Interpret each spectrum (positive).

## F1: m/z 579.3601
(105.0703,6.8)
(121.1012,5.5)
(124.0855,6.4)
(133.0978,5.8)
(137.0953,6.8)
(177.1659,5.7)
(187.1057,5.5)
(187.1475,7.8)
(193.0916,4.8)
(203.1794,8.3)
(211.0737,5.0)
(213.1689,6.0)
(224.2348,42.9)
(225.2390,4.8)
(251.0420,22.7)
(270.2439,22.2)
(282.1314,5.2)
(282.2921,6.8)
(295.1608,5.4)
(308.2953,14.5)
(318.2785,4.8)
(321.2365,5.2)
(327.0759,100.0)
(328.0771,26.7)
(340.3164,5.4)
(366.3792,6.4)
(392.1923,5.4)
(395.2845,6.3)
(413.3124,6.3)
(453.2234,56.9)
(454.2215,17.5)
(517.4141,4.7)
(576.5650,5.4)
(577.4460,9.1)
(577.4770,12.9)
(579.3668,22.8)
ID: Ion formula probably C36H52O4P+. Retention 571 s.

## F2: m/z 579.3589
(105.0731,4.8)
(134.1024,4.6)
(147.1154,4.8) <C11H15+>
(173.0958,6.1) <C12H13O+>
(176.1410,4.5)
(177.1249,5.4)
(191.1448,5.0)
(205.0947,4.5)
(224.2347,21.1)
(233.0961,4.4) <C17H13O+>
(236.1775,5.3)
(251.0448,23.8) <C12H12O4P+>
(252.0508,10.2)
(270.2440,6.1)
(326.2609,4.4)
(327.0322,4.4)
(327.0770,100.0) <C18H16O4P+>
(327.1397,5.4)
(328.0802,28.2)
(339.1041,4.9)
(346.2662,4.5)
(360.2937,10.8)
(368.3711,4.5)
(377.2538,5.0)
(405.2847,4.7)
(410.1657,8.9)
(415.3232,4.4)
(453.2216,72.4) <C27H34O4P+>
(454.2202,13.8)
(462.4711,4.5)
(543.4289,5.1)
(576.3610,4.9)
(577.3751,4.5)
(577.4428,14.3)
(577.5149,12.3)
(579.3567,26.5) <C36H52O4P+ (precursor)>
ID: Ion formula probably C36H52O4P+. Class: Organic phosphoric acids and derivatives. Retention 572 s.
Ranked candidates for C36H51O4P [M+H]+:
  bis(2-nonylphenyl) phenyl phosphate, CCCCCCCCCc1ccccc1OP(=O)(Oc1ccccc1)Oc1ccccc1CCCCCCCCC, p=0.15
  bis(4-nonylphenyl) phenyl phosphate, CCCCCCCCCc1ccc(OP(=O)(Oc2ccccc2)Oc2ccc(CCCCCCCCC)cc2)cc1, p=0.10
  other, p=0.75

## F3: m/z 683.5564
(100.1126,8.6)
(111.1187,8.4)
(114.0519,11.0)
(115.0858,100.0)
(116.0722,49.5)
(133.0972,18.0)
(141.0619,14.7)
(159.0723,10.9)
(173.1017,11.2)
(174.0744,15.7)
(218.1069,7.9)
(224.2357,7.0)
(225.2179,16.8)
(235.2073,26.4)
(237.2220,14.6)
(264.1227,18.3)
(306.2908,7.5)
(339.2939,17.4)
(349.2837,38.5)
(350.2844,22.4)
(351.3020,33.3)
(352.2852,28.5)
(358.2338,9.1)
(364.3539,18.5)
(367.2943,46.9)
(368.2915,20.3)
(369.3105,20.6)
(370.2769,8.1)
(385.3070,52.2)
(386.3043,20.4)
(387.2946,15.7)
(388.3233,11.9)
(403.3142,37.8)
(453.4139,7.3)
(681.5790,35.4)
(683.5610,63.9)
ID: Low-mass fragments fit 173.1017 C6H13N4O2+, 115.0858 C5H11N2O+, 100.1126 C6H14N+. Formula: undetermined. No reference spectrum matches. Retention 572 s.

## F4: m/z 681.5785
(95.0846,5.9) <C7H11+>
(101.0710,22.1) <C4H9N2O+>
(109.1006,9.1) <C8H13+>
(115.0859,100.0) <C5H11N2O+>
(116.0699,20.3) <C5H10NO2+>
(116.0917,16.8)
(133.0947,17.9)
(135.1167,8.2) <C10H15+>
(142.0519,6.6)
(159.0741,12.4)
(199.0465,7.5)
(235.1966,7.9)
(264.1201,23.4)
(310.3058,8.8)
(331.2889,10.7)
(339.2782,7.1) <C23H35N2+>
(343.2671,9.5)
(344.2610,6.8)
(349.2806,40.2)
(350.2628,15.5)
(351.2921,12.8)
(352.2781,12.0)
(359.1807,5.8)
(364.3453,7.3)
(367.2913,38.2)
(368.2816,16.4)
(369.3025,11.7)
(376.3225,5.8) <C24H42NO2+>
(377.3168,16.5) <C23H41N2O2+>
(385.3044,47.5) <C21H41N2O4+>
(386.2901,10.0) <C21H40NO5+>
(403.3217,12.6)
(678.5181,11.0)
(679.4734,8.5)
(679.5620,10.1)
(681.5688,27.8) <C40H77N2O6+ (precursor)>
ID: Ion formula probably C40H77N2O6+. Retention 574 s.
Ranked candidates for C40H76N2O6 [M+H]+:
  CCCCCCCCCCCCCC(CC(=O)NC(CCCN)C(=O)O)OC(=O)C(O)CCCCCCCCC1CC1CCCCCC, p=0.20
  other, p=0.80

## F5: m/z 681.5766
(101.0700,16.2) <C4H9N2O+>
(113.0725,12.3)
(115.0855,100.0) <C5H11N2O+>
(116.0686,15.5)
(135.1159,9.6) <C10H15+>
(141.0664,9.3) <C6H9N2O2+>
(143.0773,9.6)
(149.1326,9.8) <C11H17+>
(159.0766,12.4) <C6H11N2O3+>
(161.0902,31.5)
(173.0853,9.0)
(175.1489,8.3) <C13H19+>
(264.1225,17.9) <C14H18NO4+>
(321.2914,10.4) <C20H37N2O+>
(331.2737,9.4) <C21H35N2O+>
(333.2892,9.6) <C21H37N2O+>
(339.2930,12.9)
(343.2605,8.0)
(344.2595,7.7) <C22H34NO2+>
(349.2803,39.2)
(350.2663,27.1) <C21H36NO3+>
(351.2809,9.3) <C24H35N2+>
(352.2795,10.7)
(353.2945,7.8) <C24H37N2+>
(367.2971,50.7)
(368.2733,9.0)
(368.3011,10.5)
(369.3143,22.2) <C26H41O+>
(377.2932,9.1)
(377.3195,21.0)
(385.3074,46.8) <C21H41N2O4+>
(386.3186,11.2)
(397.3259,8.0)
(403.3145,10.2) <C21H43N2O5+>
(679.5781,10.3)
(681.5823,20.8)
ID: Ion formula probably C40H77N2O6+. Retention 575 s.
Ranked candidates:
  CCCCCCCCCCCCCC(CC(=O)NC(CCCN)C(=O)O)OC(=O)C(O)CCCCCCCCC1CC1CCCCCC as [M+H]+, p=0.20
  CCCCCCCCCCCCCC(CC(=O)NC(CCCN)C(=O)O)OC(=O)CC(O)CCCCCCCC1CC1CCCCCC as [M+H]+, p=0.09
  CCCCCCCCC=CCCCCCCCC(=O)OCC(COC(=O)CCCCCCCC=CCCCCCCCC)OC(N)=O as [M+NH4]+, p=0.03
  other, p=0.68

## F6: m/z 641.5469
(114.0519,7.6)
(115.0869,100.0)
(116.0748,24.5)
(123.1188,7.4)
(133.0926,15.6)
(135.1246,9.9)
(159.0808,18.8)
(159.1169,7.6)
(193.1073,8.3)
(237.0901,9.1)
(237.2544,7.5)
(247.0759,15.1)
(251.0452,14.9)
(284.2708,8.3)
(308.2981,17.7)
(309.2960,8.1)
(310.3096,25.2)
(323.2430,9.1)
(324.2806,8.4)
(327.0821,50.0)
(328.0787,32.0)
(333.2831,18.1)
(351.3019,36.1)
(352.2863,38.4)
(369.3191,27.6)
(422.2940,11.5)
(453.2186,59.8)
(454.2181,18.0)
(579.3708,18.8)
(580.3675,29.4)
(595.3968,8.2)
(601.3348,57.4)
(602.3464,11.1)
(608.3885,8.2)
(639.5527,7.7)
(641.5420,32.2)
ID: Low-mass fragments fit 159.1169 C12H15+, 115.0869 C5H11N2O+. Formula: undetermined. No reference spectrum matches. Retention 578 s.

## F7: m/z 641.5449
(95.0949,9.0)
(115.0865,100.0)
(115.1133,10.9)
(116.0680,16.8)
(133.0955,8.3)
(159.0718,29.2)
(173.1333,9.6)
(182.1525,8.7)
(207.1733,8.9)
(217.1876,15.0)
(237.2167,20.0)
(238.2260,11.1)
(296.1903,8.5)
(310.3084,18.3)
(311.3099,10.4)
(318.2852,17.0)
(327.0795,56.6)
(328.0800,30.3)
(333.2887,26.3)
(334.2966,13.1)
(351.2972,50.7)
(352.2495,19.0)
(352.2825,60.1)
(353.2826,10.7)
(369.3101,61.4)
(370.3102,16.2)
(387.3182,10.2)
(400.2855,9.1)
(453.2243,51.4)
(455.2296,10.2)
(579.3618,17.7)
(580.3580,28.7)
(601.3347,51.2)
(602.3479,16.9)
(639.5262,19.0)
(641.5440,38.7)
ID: Low-mass fragments fit 133.0955 C5H13N2O2+, 115.0865 C5H11N2O+. Formula: undetermined. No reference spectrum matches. Retention 579 s.

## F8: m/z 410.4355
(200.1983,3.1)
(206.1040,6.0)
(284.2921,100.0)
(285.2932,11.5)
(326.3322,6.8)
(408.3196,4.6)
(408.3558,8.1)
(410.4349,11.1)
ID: Tentative formulas, best first: C27H56NO+ 0.18. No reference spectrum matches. Retention 581 s.

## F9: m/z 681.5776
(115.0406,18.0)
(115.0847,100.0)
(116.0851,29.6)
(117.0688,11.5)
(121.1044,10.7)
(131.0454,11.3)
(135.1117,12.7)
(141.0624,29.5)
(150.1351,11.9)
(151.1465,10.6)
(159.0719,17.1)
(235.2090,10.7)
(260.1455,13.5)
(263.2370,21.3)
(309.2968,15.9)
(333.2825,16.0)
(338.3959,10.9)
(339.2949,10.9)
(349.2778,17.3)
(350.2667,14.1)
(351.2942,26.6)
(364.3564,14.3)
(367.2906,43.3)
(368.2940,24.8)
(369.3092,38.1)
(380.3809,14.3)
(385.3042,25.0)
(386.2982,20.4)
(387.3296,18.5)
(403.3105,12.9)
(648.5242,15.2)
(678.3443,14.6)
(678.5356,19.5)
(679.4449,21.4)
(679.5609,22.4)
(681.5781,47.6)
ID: Ion formula probably C40H77N2O6+. Retention 585 s.

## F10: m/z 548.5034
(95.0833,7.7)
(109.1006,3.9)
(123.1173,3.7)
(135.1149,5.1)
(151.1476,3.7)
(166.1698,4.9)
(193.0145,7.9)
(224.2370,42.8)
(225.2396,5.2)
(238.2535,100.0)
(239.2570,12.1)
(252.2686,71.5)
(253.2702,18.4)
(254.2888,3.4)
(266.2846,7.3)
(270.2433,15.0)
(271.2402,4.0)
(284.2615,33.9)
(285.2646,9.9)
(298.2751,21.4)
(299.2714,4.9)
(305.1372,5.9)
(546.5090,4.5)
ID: Tentative formulas, best first: C35H66NO3+ 0.57. Top candidate: [M+H]+ of C35H65NO3. Under C35H66NO3+: main product ions: 299.2714 C22H35+, 298.2751 C18H36NO2+, 270.2433 C16H32NO2+, 266.2846 C18H36N+, 252.2686 C17H34N+, 238.2535 C16H32N+, 224.2370 C15H30N+. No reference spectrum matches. Retention 591 s.

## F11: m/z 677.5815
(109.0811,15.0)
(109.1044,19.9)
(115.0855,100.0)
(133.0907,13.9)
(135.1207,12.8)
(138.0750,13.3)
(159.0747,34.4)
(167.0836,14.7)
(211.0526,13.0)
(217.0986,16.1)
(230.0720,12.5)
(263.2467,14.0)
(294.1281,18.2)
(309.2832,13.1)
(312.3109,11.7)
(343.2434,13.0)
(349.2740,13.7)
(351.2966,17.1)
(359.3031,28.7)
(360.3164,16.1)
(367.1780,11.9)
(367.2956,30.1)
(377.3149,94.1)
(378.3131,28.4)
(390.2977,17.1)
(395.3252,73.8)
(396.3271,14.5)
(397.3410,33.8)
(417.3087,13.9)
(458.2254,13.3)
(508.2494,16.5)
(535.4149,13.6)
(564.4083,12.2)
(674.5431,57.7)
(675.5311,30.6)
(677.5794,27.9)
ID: Low-mass fragments fit 115.0855 C5H11N2O+. Formula: undetermined. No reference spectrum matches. Retention 592 s.

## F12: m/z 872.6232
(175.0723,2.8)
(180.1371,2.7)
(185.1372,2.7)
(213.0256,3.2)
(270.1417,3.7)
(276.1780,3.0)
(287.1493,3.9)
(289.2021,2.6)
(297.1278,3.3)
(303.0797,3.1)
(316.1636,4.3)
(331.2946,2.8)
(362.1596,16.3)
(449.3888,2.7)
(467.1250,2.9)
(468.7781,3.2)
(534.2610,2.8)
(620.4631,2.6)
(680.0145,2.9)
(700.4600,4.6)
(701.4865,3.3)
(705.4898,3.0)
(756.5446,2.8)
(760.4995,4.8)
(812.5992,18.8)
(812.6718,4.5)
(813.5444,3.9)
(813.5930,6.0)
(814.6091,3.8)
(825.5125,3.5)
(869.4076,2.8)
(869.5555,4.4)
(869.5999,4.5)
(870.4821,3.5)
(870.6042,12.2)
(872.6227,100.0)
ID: Neutral losses: C3H9N to 813.5444, C2H4O2 to 812.5992. Formula: undetermined. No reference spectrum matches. Retention 593 s.

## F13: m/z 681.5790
(109.0975,11.8)
(115.0855,100.0) <C5H11N2O+>
(116.0708,13.5) <C5H10NO2+>
(116.0871,9.4)
(125.0870,12.0)
(126.0550,10.3) <C6H8NO2+>
(133.0936,12.3)
(139.1120,8.3) <C9H15O+>
(159.0757,13.7) <C6H11N2O3+>
(159.1103,9.7)
(176.1544,10.7)
(181.1041,10.1)
(185.0084,8.4) <C7H5O6+>
(235.2090,10.2)
(247.0900,9.7) <C9H15N2O6+>
(254.2569,11.4)
(331.2759,7.8) <C21H35N2O+>
(333.2735,14.7) <C17H37N2O4+>
(343.2509,16.8)
(349.2816,18.7)
(350.2689,10.3) <C21H36NO3+>
(351.2947,20.1)
(352.2738,16.3)
(358.2964,10.3) <C20H40NO4+>
(368.2765,12.1) <C21H38NO4+>
(369.3137,29.5) <C26H41O+>
(370.3143,14.1)
(371.3255,7.9) <C21H43N2O3+>
(376.3164,10.1)
(385.3109,16.3)
(397.1872,8.1)
(403.3224,17.9)
(433.3537,10.1)
(646.5600,7.8)
(663.5816,8.2)
(679.5771,11.9)
ID: Ion formula probably C40H77N2O6+. Retention 595 s.
Ranked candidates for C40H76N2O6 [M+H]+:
  CCCCCCCCCCCCCC(CC(=O)NC(CCCN)C(=O)O)OC(=O)C(O)CCCCCCCCC1CC1CCCCCC, p=0.27
  CCCCCCCCCCCCCC(CC(=O)NC(CCCN)C(=O)O)OC(=O)CC(O)CCCCCCCC1CC1CCCCCC, p=0.19
  other, p=0.54

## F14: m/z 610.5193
(159.1151,4.8) <C12H15+>
(170.1699,3.2)
(173.1307,12.6) <C13H17+>
(231.0800,4.6)
(310.3112,100.0) <C20H40NO+>
(310.3593,3.5)
(311.3114,39.3)
(607.5284,3.5)
ID: Ion formula probably C40H68NO3+. Retention 609 s.

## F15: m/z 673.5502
(115.0880,24.2)
(116.0951,9.2)
(117.0926,9.8)
(133.0935,12.4)
(137.0717,22.7) <C7H9N2O+>
(138.0531,8.8) <C5H9NNaO2+>
(142.0449,8.2)
(159.0684,8.6)
(166.1603,10.1)
(207.1265,9.6)
(237.2196,8.4)
(274.2602,8.0)
(278.0653,8.8)
(301.3089,8.2) <C19H41O2+>
(310.3051,9.1)
(331.3019,9.0)
(352.2870,11.2)
(353.3005,13.8) <C20H42NaO3+>
(364.3530,14.7) <C22H47NNaO+>
(369.3125,10.5)
(372.2425,8.9)
(373.2734,7.9) <C22H38NaO3+>
(377.3510,10.0)
(378.2908,13.7)
(391.2881,11.2)
(392.2962,16.9)
(409.2981,10.7)
(458.7104,13.1)
(544.5445,8.6)
(559.4772,19.1)
(602.5418,9.6) <C37H73NNaO3+ (C2HNO2 lost)>
(657.5272,9.0)
(670.5745,11.3)
(671.5317,12.4)
(671.6202,7.9)
(673.5430,100.0) <C39H74N2NaO5+ (precursor)>
ID: Likely formula C39H74N2O5 ([M+Na]+, ion C39H74N2NaO5+). Class: Carboxylic acids and derivatives. This ion alone may not settle the call. Retention 613 s.

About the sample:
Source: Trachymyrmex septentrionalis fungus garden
Acquired on: maXis
Extract: DCM:MeOH 2:1
Method: C18 UHPLC, maXis Q-TOF ESI
Material: fungus garden
Project: 20180213 NSF FGA metadata MassIVE
